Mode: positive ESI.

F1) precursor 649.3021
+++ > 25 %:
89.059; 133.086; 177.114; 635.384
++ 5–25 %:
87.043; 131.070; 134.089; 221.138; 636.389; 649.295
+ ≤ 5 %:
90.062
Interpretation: Low-mass fragments fit 133.086 C6H13O3+, 131.070 C6H11O3+, 89.059 C4H9O2+, 87.043 C4H7O2+. Eluted at 3.1 min.

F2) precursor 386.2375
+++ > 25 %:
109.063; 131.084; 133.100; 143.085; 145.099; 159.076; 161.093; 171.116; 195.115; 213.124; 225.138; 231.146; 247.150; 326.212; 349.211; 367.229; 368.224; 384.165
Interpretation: Low-mass fragments fit 159.076 C6H11N2O3+, 143.085 C11H11+, 133.100 C10H13+, 131.084 C10H11+. Eluted at 4.8 min.

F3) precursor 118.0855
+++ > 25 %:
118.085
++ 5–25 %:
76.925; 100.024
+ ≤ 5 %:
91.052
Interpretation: Tentative composition C5H12NO2+. May be an in-source fragment. Eluted at 7.2 min.

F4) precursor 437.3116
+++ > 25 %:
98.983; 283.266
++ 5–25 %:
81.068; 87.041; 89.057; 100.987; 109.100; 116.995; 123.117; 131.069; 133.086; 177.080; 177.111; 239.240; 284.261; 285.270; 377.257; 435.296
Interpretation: Low-mass fragments fit 123.117 C9H15+, 109.100 C8H13+. Eluted at 7.5 min.

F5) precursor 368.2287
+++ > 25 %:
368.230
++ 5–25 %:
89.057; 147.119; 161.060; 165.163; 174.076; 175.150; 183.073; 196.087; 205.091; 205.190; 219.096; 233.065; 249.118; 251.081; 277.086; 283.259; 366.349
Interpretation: Low-mass fragments fit 165.163 C12H21+. Eluted at 7.6 min.

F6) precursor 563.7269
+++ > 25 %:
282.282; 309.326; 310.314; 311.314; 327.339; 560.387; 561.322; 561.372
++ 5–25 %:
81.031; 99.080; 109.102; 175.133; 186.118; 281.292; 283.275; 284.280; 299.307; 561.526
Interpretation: Low-mass fragments fit 109.102 C8H13+, 99.080 C6H11O+. Eluted at 9.1 min.

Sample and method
Sample origin: Homo sapiens
MS platform: maXis
Study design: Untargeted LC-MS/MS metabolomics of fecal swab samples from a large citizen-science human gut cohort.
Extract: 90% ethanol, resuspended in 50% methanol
Material: feces
Study: AmericanGut3K dataset
Keywords: Fecal
MassIVE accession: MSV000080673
